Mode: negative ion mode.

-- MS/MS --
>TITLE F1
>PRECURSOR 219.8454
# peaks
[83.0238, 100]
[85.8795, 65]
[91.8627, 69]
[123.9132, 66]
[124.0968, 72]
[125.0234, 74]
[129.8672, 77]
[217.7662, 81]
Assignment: Likely inorganic or metal-containing ion. tR 13.5 min. Collision energy 35.

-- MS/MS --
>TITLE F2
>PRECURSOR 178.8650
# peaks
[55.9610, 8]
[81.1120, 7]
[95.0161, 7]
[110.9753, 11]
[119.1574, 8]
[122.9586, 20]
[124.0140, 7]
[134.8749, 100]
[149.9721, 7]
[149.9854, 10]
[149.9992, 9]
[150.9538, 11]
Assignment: Likely inorganic or metal-containing ion. tR 12.0 min. Collision energy 35.

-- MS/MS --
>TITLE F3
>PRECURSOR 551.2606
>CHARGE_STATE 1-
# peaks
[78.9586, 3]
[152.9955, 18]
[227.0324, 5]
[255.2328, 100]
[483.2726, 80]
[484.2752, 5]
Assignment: A weak lead: LPG 16:0, C22H45O9P, [M-H+HCOONa]-. This ion alone may not settle the call. tR 11.5 min. Collision energy 35.
Peak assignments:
483.2726 C22H44O9P- (loss of CHNaO2)
255.2328 C16H31O2-

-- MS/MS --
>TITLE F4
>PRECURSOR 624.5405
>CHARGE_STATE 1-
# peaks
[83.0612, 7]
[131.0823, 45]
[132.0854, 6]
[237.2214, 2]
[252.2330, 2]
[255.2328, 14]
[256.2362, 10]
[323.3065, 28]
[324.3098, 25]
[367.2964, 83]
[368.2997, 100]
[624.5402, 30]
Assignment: Composition C37H71N2O5-; not identified further. Likely class: Carboxylic acids and derivatives. What was isolated is the M+1 isotope of that ion. tR 11.3 min. Collision energy 35.

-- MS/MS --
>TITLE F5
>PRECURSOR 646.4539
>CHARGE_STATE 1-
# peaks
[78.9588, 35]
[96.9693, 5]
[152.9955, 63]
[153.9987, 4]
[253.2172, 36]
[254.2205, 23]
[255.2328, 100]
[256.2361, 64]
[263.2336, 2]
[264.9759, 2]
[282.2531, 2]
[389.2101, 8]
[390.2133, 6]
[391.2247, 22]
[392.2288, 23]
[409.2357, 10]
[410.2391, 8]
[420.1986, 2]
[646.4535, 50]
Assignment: A weak lead: PA 32:1, C35H67O8P, [M-H]-. What was isolated is the M+1 isotope of that ion. tR 11.4 min. Collision energy 35.

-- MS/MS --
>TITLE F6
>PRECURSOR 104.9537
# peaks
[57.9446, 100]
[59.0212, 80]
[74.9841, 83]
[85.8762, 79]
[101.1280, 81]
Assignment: Likely inorganic or metal-containing ion. tR 12.3 min. Collision energy 35.

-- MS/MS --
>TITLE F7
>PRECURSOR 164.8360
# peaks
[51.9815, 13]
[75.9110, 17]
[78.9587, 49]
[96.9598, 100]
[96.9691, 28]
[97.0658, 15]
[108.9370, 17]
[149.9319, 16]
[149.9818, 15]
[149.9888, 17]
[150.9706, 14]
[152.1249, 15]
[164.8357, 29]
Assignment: Likely inorganic or metal-containing ion. The spectrum may be mixed. tR 13.8 min. Collision energy 35.

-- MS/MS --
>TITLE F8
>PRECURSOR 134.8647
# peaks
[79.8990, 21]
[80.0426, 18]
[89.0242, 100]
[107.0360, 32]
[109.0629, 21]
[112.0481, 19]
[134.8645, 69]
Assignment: No confident match or formula. The spectrum may be mixed. tR 13.6 min. Collision energy 35.

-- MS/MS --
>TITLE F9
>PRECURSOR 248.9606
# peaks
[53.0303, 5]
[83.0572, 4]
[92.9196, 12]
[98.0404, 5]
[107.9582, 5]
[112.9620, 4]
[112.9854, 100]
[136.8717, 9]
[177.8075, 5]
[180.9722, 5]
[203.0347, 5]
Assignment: Likely inorganic or metal-containing ion. tR 11.9 min. Collision energy 35.

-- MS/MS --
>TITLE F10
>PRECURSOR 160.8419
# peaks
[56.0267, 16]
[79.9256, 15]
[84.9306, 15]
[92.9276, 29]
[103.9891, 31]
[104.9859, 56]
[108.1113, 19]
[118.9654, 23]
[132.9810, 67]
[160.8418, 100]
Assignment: Likely inorganic or metal-containing ion. tR 12.0 min. Collision energy 35.

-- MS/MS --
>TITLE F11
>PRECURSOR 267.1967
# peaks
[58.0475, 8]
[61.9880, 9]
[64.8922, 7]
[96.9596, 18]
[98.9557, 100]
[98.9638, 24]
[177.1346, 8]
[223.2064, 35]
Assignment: Ion formula probably C16H27O3-. This scan alone may not settle the call. Much of the strong signal is not assigned to this ion. tR 10.6 min. Collision energy 35.

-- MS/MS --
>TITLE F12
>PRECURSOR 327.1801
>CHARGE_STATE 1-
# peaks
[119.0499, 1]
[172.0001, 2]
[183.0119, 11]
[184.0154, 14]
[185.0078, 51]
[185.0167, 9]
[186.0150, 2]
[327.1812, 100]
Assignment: Ion formula probably C18H29O3S-. What was isolated is the M+2 isotope of that ion. tR 11.1 min. Collision energy 35.

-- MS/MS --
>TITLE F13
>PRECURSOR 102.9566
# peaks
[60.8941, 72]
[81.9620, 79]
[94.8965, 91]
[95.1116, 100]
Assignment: Likely inorganic or metal-containing ion. tR 12.3 min. Collision energy 35.

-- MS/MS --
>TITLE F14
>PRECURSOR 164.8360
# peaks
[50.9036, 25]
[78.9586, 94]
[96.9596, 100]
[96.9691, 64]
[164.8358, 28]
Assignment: Likely inorganic or metal-containing ion. This scan alone may not settle the call. The spectrum may be mixed. tR 13.3 min. Collision energy 35.

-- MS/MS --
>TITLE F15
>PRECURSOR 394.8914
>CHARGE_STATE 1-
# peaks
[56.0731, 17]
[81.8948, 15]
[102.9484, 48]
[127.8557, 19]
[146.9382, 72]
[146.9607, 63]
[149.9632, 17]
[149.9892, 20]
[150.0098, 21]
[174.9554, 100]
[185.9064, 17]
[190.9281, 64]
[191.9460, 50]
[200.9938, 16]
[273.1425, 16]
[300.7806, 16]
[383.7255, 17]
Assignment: Likely inorganic or metal-containing ion. tR 12.4 min. Collision energy 35.

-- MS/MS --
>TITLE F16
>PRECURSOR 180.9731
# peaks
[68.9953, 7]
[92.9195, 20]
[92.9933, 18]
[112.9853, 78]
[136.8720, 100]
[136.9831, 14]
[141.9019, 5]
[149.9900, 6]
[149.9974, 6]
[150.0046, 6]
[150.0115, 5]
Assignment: Composition C3HF3NaO4-; not identified further. This ion alone may not settle the call. Much of the strong signal is not assigned to this ion. The spectrum may be mixed. tR 11.9 min. Collision energy 35.

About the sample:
Species: Vibrio cholerae
Mass spectrometer: Thermo Fusion Orbitrap
Genotype: wild type
Method: rp neg
Material: bacterial cells
Strain: N16961 background
Sample: sample source: Bacterial origin
Data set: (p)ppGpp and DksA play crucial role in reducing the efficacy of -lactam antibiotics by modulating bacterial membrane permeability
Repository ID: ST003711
